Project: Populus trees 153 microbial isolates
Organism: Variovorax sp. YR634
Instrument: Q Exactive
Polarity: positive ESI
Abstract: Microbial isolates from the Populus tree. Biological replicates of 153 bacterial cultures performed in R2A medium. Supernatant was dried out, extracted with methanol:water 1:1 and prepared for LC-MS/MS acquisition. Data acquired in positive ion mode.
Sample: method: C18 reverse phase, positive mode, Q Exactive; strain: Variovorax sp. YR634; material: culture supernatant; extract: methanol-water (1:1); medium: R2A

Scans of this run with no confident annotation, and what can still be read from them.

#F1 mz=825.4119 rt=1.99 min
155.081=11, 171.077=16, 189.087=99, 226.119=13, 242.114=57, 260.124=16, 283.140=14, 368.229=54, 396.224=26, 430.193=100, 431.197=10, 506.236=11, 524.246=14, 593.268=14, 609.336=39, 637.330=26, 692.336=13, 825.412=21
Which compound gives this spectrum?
Fragments with one fitting formula: 171.077 C7H11N2O3+, 155.081 C7H11N2O2+. No confident formula. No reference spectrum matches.

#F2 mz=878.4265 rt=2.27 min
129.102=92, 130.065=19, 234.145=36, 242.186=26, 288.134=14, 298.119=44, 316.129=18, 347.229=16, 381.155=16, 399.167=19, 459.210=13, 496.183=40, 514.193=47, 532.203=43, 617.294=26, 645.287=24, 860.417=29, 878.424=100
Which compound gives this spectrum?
Losses from the precursor: H2O to 860.417. Fragments with one fitting formula: 130.065 C9H8N+, 129.102 C6H13N2O+. Often a marker: 130.065 (indole methylene); isomers are possible. No confident formula. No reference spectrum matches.

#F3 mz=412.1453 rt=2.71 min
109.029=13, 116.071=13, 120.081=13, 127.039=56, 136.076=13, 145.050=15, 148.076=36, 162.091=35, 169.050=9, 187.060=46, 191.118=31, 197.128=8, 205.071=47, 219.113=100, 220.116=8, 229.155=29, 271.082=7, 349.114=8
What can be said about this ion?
Fragments with one fitting formula: 145.050 C6H9O4+, 127.039 C6H7O3+, 120.081 C8H10N+, 116.071 C5H10NO2+, 109.029 C6H5O2+. No confident formula. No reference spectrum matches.

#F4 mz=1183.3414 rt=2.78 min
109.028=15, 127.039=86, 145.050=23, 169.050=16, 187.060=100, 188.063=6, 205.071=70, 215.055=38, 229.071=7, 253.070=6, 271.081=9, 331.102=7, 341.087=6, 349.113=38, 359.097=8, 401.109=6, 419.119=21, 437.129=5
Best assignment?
Fragments with one fitting formula: 169.050 C8H9O4+, 127.039 C6H7O3+, 109.028 C6H5O2+. No confident formula. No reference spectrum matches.

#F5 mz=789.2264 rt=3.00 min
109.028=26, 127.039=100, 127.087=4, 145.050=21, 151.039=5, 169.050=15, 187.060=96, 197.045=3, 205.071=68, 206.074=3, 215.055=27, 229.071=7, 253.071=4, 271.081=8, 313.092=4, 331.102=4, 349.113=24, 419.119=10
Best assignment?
Fragments with one fitting formula: 169.050 C8H9O4+, 145.050 C6H9O4+, 127.039 C6H7O3+, 109.028 C6H5O2+. No confident formula. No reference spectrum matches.

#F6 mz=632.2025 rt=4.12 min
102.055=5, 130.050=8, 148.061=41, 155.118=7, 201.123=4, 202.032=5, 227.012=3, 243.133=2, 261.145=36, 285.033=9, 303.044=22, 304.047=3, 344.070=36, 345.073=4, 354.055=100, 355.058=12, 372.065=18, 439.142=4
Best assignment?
Fragments with one fitting formula: 155.118 C8H15N2O+, 148.061 C5H10NO4+, 130.050 C5H8NO3+. Ranked ion formulas (unconfirmed): C28H34N5O10S+, score 0.10. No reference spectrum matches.

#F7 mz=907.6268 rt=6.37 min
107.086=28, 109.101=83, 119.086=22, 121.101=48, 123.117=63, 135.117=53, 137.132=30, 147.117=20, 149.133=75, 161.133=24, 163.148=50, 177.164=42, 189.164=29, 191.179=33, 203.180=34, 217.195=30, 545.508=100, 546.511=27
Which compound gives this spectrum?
Fragments with one fitting formula: 163.148 C12H19+, 149.133 C11H17+, 135.117 C10H15+, 123.117 C9H15+, 109.101 C8H13+. No confident formula. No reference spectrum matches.

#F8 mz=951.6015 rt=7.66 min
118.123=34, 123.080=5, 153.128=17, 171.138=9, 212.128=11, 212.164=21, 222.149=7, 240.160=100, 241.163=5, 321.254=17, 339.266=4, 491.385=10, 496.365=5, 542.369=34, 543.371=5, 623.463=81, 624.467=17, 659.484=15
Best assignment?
Fragments with one fitting formula: 171.138 C10H19O2+, 153.128 C10H17O+, 123.080 C8H11O+, 118.123 C6H16NO+. No confident formula. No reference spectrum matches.

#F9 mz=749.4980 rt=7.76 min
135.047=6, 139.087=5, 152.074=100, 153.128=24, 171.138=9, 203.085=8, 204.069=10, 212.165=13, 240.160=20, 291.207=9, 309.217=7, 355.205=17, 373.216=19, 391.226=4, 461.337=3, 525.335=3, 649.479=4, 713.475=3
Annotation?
Fragments with one fitting formula: 171.138 C10H19O2+, 153.128 C10H17O+, 139.087 C7H11N2O+. No confident formula. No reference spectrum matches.

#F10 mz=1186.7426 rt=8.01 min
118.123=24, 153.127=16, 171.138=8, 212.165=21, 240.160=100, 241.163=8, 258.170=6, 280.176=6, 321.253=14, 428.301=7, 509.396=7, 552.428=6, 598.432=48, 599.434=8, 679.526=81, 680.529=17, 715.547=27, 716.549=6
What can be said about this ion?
Fragments with one fitting formula: 171.138 C10H19O2+, 153.127 C10H17O+, 118.123 C6H16NO+. No confident formula. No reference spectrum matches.

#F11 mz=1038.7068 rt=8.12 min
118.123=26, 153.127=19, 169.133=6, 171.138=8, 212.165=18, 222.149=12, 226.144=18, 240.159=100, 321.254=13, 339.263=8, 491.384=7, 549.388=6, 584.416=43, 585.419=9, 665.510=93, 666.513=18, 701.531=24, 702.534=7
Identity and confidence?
Fragments with one fitting formula: 171.138 C10H19O2+, 169.133 C9H17N2O+, 153.127 C10H17O+, 118.123 C6H16NO+. No confident formula. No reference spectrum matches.

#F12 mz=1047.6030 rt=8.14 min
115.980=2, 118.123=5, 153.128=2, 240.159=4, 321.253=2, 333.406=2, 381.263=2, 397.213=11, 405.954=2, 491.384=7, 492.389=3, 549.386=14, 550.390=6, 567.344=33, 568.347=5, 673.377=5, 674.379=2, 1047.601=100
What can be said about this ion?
Fragments with one fitting formula: 153.128 C10H17O+, 118.123 C6H16NO+. No confident formula. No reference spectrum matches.

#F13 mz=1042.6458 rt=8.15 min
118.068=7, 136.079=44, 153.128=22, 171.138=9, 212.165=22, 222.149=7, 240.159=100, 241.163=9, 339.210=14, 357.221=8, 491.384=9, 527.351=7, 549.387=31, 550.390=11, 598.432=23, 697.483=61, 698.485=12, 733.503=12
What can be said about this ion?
Fragments with one fitting formula: 171.138 C10H19O2+, 153.128 C10H17O+. No confident formula. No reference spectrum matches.

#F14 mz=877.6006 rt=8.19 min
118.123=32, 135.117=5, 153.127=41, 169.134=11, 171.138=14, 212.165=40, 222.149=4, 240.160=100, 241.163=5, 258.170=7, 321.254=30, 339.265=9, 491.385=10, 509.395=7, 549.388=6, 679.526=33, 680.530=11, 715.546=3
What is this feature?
Fragments with one fitting formula: 171.138 C10H19O2+, 169.134 C9H17N2O+, 153.127 C10H17O+, 135.117 C10H15+, 118.123 C6H16NO+. No confident formula. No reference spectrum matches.

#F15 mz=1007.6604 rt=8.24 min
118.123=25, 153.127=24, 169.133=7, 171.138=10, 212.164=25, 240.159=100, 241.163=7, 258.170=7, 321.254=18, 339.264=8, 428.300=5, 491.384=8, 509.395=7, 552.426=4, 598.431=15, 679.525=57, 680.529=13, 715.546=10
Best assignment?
[M+H]+ of C51H94N2O17; a weak lead is CCCCCCCC(CC(=O)NC(CO)C(=O)NC(CO)CC(C)C)OC(=O)CC(CCCCCCC)OC(=O)CC(CCCCCCC)OC1OC(C)C(O)C(OC2OC(C)C(O)C(O)C2O)C1O or something close to it.
Structure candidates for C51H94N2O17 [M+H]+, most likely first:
- CCCCCCCC(CC(=O)NC(CO)C(=O)NC(CO)CC(C)C)OC(=O)CC(CCCCCCC)OC(=O)CC(CCCCCCC)OC1OC(C)C(O)C(OC2OC(C)C(O)C(O)C2O)C1O, p=0.19
- none of these, p=0.81
